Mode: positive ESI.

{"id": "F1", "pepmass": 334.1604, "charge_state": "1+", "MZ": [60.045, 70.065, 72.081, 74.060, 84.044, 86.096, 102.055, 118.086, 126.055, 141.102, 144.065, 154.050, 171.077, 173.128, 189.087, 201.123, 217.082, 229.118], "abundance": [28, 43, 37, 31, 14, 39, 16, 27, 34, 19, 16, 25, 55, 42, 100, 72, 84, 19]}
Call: Tentatively Ser-Glu-Val, CC(C)C(NC(=O)C(CCC(=O)O)NC(=O)C(N)CO)C(=O)O or a related isomer (C13H23N3O7, [M+H]+). Estimated probability 0.50. Retention 0.5 min.
Candidates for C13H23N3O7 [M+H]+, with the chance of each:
  23% Ser-Glu-Val, CC(C)C(NC(=O)C(CCC(=O)O)NC(=O)C(N)CO)C(=O)O
  4% Asp-Thr-Val, CC(C)C(NC(=O)C(NC(=O)C(N)CC(=O)O)C(C)O)C(=O)O
  73% not listed
Assigned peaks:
  60.045 C2H6NO+
  70.065 C4H8N+
  72.081 C4H10N+
  74.060 C3H8NO+
  84.044 C4H6NO+
  86.096 C5H12N+
  102.055 C4H8NO2+
  118.086 C5H12NO2+
  126.055 C6H8NO2+
  141.102 C7H13N2O+ (C6H11NO6 lost)
  144.065 C6H10NO3+ (C7H14N2O4 lost)
  154.050 C7H8NO3+ (C6H16N2O4 lost)
  171.077 C7H11N2O3+ (C6H13NO4 lost)
  173.128 C8H17N2O2+ (C5H7NO5 lost)
  189.087 C7H13N2O4+ (C6H11NO3 lost)
  201.123 C9H17N2O3+ (C4H7NO4 lost)
  217.082 C8H13N2O5+ (C5H11NO2 lost)
  229.118 C10H17N2O4+ (C3H7NO3 lost)

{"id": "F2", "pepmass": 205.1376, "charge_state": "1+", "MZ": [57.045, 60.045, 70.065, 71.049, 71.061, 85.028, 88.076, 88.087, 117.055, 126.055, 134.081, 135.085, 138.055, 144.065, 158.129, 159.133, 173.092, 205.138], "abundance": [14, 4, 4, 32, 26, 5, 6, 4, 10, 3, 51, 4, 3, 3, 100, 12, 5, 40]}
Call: Likely formula C8H17N3O3 ([M+H]+, ion C8H18N3O3+). What was isolated is the M+1 isotope of that ion. Estimated probability 0.90. Retention 0.4 min.

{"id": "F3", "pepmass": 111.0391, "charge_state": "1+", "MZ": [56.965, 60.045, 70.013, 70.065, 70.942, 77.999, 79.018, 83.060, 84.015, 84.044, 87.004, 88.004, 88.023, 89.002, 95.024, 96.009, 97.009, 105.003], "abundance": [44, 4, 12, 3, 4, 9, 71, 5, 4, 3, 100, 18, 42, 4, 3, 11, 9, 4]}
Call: Unknown. Retention 0.3 min.

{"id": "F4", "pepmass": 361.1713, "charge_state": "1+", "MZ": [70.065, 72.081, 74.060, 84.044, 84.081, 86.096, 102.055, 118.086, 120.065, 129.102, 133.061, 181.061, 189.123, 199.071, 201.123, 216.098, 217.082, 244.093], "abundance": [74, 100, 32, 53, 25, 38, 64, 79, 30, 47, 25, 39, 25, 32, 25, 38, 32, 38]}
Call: Tentatively Asn-Glu-Val, CC(C)C(NC(=O)C(CCC(=O)O)NC(=O)C(N)CC(N)=O)C(=O)O or a related isomer (C14H24N4O7, [M+H]+). Estimated probability 0.51. Retention 0.5 min.
Candidates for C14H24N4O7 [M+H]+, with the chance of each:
  25% Asn-Glu-Val, CC(C)C(NC(=O)C(CCC(=O)O)NC(=O)C(N)CC(N)=O)C(=O)O
  5% Glu-Asn-Val, CC(C)C(NC(=O)C(CC(N)=O)NC(=O)C(N)CCC(=O)O)C(=O)O
  70% not listed
Assigned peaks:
  70.065 C4H8N+
  72.081 C4H10N+
  74.060 C3H8NO+
  84.044 C4H6NO+
  84.081 C5H10N+
  86.096 C5H12N+
  102.055 C4H8NO2+
  118.086 C5H12NO2+
  120.065 C4H10NO3+
  129.102 C6H13N2O+
  133.061 C4H9N2O3+
  181.061 C8H9N2O3+ (C6H16N2O4 lost)
  189.123 C8H17N2O3+ (C6H8N2O4 lost)
  199.071 C8H11N2O4+ (C6H14N2O3 lost)
  201.123 C9H17N2O3+ (C5H8N2O4 lost)
  216.098 C8H14N3O4+ (C6H11NO3 lost)
  217.082 C8H13N2O5+ (C6H12N2O2 lost)
  244.093 C9H14N3O5+ (C5H11NO2 lost)

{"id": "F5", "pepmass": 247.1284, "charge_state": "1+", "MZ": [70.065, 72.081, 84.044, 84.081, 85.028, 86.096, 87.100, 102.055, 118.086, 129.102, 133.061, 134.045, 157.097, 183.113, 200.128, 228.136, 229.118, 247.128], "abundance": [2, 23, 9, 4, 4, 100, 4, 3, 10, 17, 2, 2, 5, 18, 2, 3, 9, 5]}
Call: Likely formula C10H18N2O5 ([M+H]+, ion C10H19N2O5+). Estimated probability 0.99. Retention 0.4 min.
Candidates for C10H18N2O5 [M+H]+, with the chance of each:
  13% Ile-Asp, CCC(C)C(N)C(=O)NC(CC(=O)O)C(=O)O
  11% Leu-Asp, CC(C)CC(N)C(=O)NC(CC(=O)O)C(=O)O
  7% Asp-Ile, CCC(C)C(NC(=O)C(N)CC(=O)O)C(=O)O
  69% not listed
Assigned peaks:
  72.081 C4H10N+ (C6H9NO5 lost)
  84.044 C4H6NO+ (C6H13NO4 lost)
  86.096 C5H12N+ (C5H7NO5 lost)
  118.086 C5H12NO2+ (C5H7NO3 lost)
  129.102 C6H13N2O+ (C4H6O4 lost)
  157.097 C7H13N2O2+ (C3H6O3 lost)
  183.113 C9H15N2O2+ (CH2O2 + H2O lost)
  229.118 C10H17N2O4+ (H2O lost)
  247.128 precursor

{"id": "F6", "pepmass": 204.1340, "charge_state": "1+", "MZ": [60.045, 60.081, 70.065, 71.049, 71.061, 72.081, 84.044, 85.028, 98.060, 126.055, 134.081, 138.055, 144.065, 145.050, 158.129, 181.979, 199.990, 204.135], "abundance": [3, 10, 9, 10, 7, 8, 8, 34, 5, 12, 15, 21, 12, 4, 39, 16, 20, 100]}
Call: Likely formula C8H17N3O3 ([M+H]+, ion C8H18N3O3+). This scan alone may not settle the call. Estimated probability 0.87. Retention 0.3 min.
Candidates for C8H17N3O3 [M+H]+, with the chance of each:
  17% CN=C(NC)NCCCC(O)C(=O)O (in silico)
  83% not listed
Assigned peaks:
  60.045 C2H6NO+ (C6H12N2O2 lost)
  60.081 C3H10N+ (C5H8N2O3 lost)
  70.065 C4H8N+ (C4H10N2O3 lost)
  71.049 C4H7O+ (C4H11N3O2 lost)
  71.061 C3H7N2+ (C5H11NO3 lost)
  72.081 C4H10N+ (C4H8N2O3 lost)
  84.044 C4H6NO+ (C4H12N2O2 lost)
  85.028 C4H5O2+ (C4H13N3O lost)
  98.060 C5H8NO+ (C3H10N2O2 lost)
  126.055 C6H8NO2+ (C2H10N2O lost)
  134.081 C5H12NO3+ (C3H6N2 lost)
  144.065 C6H10NO3+ (C2H8N2 lost)
  158.129 C7H16N3O+ (CH2O2 lost)
  204.135 precursor

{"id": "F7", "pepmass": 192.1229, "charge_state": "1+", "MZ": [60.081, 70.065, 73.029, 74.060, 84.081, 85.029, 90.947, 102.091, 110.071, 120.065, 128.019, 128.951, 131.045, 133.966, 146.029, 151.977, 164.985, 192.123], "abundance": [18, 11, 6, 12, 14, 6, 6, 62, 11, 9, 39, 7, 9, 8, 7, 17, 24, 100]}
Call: Tentative composition C8H18NO4+. Estimated probability 0.54. Retention 0.3 min.
Assigned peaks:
  60.081 C3H10N+ (C5H8O4 lost)
  70.065 C4H8N+ (C4H10O4 lost)
  73.029 C3H5O2+ (C5H13NO2 lost)
  74.060 C3H8NO+ (C5H10O3 lost)
  84.081 C5H10N+ (C3H8O4 lost)
  85.029 C4H5O2+ (C4H13NO2 lost)
  102.091 C5H12NO+ (C3H6O3 lost)
  120.065 C4H10NO3+ (C4H8O lost)
  192.123 precursor

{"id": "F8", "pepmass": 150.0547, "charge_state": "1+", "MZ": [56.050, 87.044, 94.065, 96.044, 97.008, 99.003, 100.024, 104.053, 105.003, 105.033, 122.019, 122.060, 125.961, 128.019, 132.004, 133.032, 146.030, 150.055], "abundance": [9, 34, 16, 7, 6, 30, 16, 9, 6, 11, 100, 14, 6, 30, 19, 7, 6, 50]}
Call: Ion formula C8H8NO2+; adduct and structure open. Retention 0.4 min.

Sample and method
Source: Mus musculus
Instrument: Q Exactive
Study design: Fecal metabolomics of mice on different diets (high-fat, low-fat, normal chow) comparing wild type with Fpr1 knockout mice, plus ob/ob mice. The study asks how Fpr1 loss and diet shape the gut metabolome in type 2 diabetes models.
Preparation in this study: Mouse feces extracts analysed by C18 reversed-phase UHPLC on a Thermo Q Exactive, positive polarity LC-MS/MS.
Sample: medium: high-fat diet; material: feces
Project: SEED - Fpr1
Tags: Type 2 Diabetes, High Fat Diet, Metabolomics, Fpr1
